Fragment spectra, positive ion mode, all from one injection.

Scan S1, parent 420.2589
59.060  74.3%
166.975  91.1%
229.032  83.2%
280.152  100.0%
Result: Best ion formula, uncertain: C20H38NO8+. A better scan would help confirm this. Much of the strong signal is not assigned to this ion. Observed at 28.2 min. CE 30.

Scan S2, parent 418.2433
50.059  33.7%
67.041  35.5%
74.096  72.7% C4H12N+
88.112  100.0% C5H14N+
96.956  41.8%
97.065  48.0% C6H9O+
109.066  46.6%
123.080  38.3% C8H11O+
137.097  44.5%
Result: Best ion formula, uncertain: C20H36NO8+. Another ion of the same compound would help confirm this. (p = 0.82) The spectrum may be mixed. Observed at 28.2 min. CE 30.

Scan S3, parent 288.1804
88.075  57.7% C4H10NO+
106.086  100.0% C4H12NO2+ (C10H14O3 lost)
109.954  29.0%
123.081  29.1% C8H11O+ (C6H15NO4 lost)
Result: Best ion formula, uncertain: C14H26NO5+. (p = 0.90). Observed at 28.2 min. CE 30.

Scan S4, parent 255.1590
94.090  79.9%
109.101  100.0% C8H13+ (C6H10O4 lost)
111.043  91.4% C6H7O2+ (C8H16O2 lost)
123.081  94.8% C8H11O+ (C6H12O3 lost)
125.096  85.4% C8H13O+ (C6H10O3 lost)
145.032  82.5%
Result: Best ion formula, uncertain: C14H23O4+. (p = 0.59) The spectrum may be mixed. Observed at 28.2 min. CE 30.

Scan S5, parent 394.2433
88.112  100.0% C5H14N+
99.044  66.7% C5H7O2+
302.675  60.6%
310.245  68.7%
Result: Best ion formula, uncertain: C18H36NO8+. Another ion of the same compound would help confirm this. (p = 0.54). Observed at 28.2 min. CE 30.

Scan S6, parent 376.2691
51.081  43.2%
59.060  43.8%
88.112  100.0% C5H14N+
92.907  43.0%
99.080  54.8% C6H11O+
113.059  68.7% C6H9O2+
174.185  44.0% C10H24NO+
257.719  51.9%
Result: Best ion formula, uncertain: C19H38NO6+. A better scan would help confirm this. (p = 0.78) The spectrum may be mixed. Observed at 28.2 min. CE 30.

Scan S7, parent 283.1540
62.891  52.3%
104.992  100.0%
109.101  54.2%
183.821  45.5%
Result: The ion is C15H23O5+. May be an in-source fragment. Much of the strong signal is not assigned to this ion. The spectrum may be mixed. Observed at 28.2 min. CE 30.

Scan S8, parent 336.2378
97.065  67.7% C6H9O+
113.060  57.2% C6H9O2+
115.076  49.1% C6H11O2+
123.080  100.0% C8H11O+
307.173  51.8%
Result: The ion is C16H34NO6+. A better scan would help confirm this. (p = 0.92) The spectrum may be mixed. Observed at 28.2 min. CE 30.

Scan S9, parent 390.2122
74.096  60.0% C4H12N+
88.112  100.0% C5H14N+
99.044  58.0% C5H7O2+
149.022  56.1% C8H5O3+
160.096  46.2% C7H14NO3+
169.085  60.3% C9H13O3+
Result: Best ion formula, uncertain: C18H32NO8+. A better scan would help confirm this. (p = 0.84) The spectrum may be mixed. Observed at 28.2 min. CE 30.

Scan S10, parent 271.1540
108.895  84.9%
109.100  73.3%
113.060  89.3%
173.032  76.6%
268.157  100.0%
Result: Best ion formula, uncertain: C14H23O5+. Another ion of the same compound would help confirm this. Much of the strong signal is not assigned to this ion. The spectrum may be mixed. Observed at 28.2 min. CE 30.

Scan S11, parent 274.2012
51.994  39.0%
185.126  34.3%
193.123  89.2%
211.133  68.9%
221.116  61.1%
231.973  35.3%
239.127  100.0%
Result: Best ion formula, uncertain: C14H28NO4+. The spectrum may be mixed. Observed at 28.2 min. CE 30.

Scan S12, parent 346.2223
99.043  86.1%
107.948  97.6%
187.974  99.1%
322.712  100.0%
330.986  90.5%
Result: Best ion formula, uncertain: C17H32NO6+. A better scan would help confirm this. Much of the strong signal is not assigned to this ion. Observed at 28.2 min. CE 30.

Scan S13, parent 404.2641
56.031  22.0%
64.998  25.2%
88.112  100.0% C5H14N+
99.044  35.5% C5H7O2+
123.081  29.7% C8H11O+
137.095  23.2% C9H13O+
225.930  19.9%
Result: Best ion formula, uncertain: C20H38NO7+. A better scan would help confirm this. (p = 0.89). Observed at 28.2 min. CE 30.

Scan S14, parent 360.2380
57.057  50.4%
71.049  57.8% C4H7O+
74.096  90.3% C4H12N+
88.112  100.0% C5H14N+
90.933  57.4%
97.064  62.9% C6H9O+
100.945  64.0%
273.336  64.0%
Result: Best ion formula, uncertain: C18H34NO6+. A better scan would help confirm this. (p = 0.87). Observed at 28.2 min. CE 30.

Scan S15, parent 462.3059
88.112  100.0% C5H14N+
93.020  33.9%
99.044  56.1% C5H7O2+
102.128  57.9% C6H16N+
115.076  32.6% C6H11O2+
177.190  32.9%
365.176  34.1%
456.479  31.6%
Result: Best ion formula, uncertain: C23H44NO8+. Another ion of the same compound would help confirm this. (p = 0.60) The spectrum may be mixed. Observed at 28.2 min. CE 30.

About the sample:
Organism or sample type: Caenorhabditis elegans
Acquired on: Thermo Orbitrap ID-X Tribrid
Run details: medium: NGM plates with OP50, 51 mM NaCl; material: whole worms (day 1 adults); time: day 1 adult; genotype: osm-8(dr170) mutant; method: positive mode lipidomics, C18; chromatography: Reversed phase; Thermo Accucore Vanquish C18+ UHPLC (100 x 2.1mm, 1.5um)
Data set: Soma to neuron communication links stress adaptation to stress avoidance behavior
